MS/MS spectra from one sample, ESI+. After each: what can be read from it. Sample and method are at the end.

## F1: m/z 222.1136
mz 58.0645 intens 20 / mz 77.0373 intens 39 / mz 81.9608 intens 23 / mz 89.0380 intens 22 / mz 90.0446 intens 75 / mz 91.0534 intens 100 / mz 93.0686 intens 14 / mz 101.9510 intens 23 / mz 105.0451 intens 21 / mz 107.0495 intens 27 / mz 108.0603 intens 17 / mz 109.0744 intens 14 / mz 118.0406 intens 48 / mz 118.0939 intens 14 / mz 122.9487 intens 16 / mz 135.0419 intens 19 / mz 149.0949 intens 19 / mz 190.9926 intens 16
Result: Ion formula probably C12H16NO3+. Eluted at 6.1 min.

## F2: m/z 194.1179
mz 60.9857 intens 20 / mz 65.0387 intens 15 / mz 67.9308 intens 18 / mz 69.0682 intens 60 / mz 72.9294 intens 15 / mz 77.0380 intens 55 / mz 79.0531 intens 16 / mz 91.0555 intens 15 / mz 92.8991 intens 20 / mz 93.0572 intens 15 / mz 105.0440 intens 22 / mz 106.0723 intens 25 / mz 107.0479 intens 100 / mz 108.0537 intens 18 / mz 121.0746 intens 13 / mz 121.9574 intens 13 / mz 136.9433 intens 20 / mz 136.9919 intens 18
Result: Composition C11H16NO2+; not identified further. Much of the strong signal is not assigned to this ion. Eluted at 6.6 min.

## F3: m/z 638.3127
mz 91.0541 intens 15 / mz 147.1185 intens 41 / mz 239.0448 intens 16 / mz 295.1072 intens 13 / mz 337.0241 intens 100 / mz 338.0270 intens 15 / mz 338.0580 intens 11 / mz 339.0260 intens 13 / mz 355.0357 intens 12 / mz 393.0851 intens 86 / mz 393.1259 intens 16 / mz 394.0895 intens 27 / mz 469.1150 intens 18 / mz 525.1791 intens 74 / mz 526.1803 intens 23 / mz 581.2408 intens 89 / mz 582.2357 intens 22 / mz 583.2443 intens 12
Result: Ion formula probably C33H51O8P2+. What was isolated is the M+1 isotope of that ion. Eluted at 5.3 min.

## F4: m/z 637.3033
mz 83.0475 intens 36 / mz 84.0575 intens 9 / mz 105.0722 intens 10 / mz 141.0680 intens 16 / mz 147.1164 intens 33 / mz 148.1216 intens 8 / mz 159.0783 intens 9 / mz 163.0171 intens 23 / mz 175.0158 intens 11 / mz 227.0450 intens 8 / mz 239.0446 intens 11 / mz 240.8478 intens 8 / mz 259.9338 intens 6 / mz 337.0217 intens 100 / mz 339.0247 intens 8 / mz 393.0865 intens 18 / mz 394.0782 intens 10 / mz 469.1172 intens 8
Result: [M+Na]+ of C23H46N6O13; a weak lead is Neomycin, NCC1OC(OC2C(CO)OC(OC3C(O)C(N)CC(N)C3OC3OC(CN)C(O)C(O)C3N)C2O)C(N)C(O)C1O or something close to it. Eluted at 5.2 min.
Peak formulas, by exact mass: 83.0475: C3H8NaO+; 147.1164: C11H15+; 159.0783: C9H12NaO+; 227.0450: C12H7N2O3+; 239.0446: C13H7N2O3+
Possible structures for C23H46N6O13 [M+Na]+ (probability): Neomycin, NCC1OC(OC2C(CO)OC(OC3C(O)C(N)CC(N)C3OC3OC(CN)C(O)C(O)C3N)C2O)C(N)C(O)C1O, p=0.61; none of these, p=0.39

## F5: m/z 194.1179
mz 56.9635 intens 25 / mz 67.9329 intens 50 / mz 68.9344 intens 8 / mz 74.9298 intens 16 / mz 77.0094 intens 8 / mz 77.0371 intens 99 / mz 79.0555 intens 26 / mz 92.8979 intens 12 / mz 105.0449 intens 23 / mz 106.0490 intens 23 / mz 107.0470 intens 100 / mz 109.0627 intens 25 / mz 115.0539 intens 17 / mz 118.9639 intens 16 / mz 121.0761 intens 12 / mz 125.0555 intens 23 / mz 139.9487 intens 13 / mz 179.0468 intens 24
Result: Composition C11H16NO2+; not identified further. A better scan would help confirm this. Much of the strong signal is not assigned to this ion. Eluted at 6.6 min.

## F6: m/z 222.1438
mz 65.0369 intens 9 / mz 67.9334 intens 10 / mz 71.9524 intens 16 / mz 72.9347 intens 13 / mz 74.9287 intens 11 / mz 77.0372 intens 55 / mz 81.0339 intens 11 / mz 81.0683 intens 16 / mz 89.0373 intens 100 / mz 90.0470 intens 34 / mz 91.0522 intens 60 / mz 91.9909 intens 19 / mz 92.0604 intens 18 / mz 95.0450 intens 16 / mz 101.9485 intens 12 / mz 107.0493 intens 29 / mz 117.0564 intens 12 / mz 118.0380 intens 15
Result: Ion formula probably C11H21NNaO2+. This ion alone may not settle the call. Eluted at 6.1 min.
Peak formulas, by exact mass: 81.0339: C5H5O+; 90.0470: C7H6+•; 107.0493: C7H7O+

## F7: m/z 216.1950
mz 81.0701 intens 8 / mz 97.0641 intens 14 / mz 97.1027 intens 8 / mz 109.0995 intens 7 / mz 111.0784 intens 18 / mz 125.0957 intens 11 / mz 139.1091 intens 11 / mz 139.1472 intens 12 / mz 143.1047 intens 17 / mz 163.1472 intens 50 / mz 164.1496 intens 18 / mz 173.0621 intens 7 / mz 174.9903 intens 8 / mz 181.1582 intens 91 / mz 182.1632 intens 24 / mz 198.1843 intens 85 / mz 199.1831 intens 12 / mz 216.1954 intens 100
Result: Composition C12H26NO2+; not identified further. Eluted at 6.4 min.

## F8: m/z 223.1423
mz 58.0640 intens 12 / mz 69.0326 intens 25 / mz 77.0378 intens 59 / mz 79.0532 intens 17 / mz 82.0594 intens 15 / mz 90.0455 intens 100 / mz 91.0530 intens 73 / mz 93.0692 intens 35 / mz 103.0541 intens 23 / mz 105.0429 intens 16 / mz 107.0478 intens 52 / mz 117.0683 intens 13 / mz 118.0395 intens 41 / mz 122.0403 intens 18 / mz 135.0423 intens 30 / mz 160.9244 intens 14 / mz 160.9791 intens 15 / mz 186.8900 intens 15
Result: Ion formula probably C12H19N2O2+. Eluted at 5.7 min.

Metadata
Instrument: impact
Study design: Penicillium camemberti was grown on cheese curd agar with either E. coli or Pseudomonas psychrophila to study how bacterial partners change fungal metabolites.
Run type: blank
Method: RP UPLC C18, Bruker impact II qTOF
Title: qTOF data for P. camemberti grown with E. coli or P. psychrophila
Tags: cheese, fungi
MassIVE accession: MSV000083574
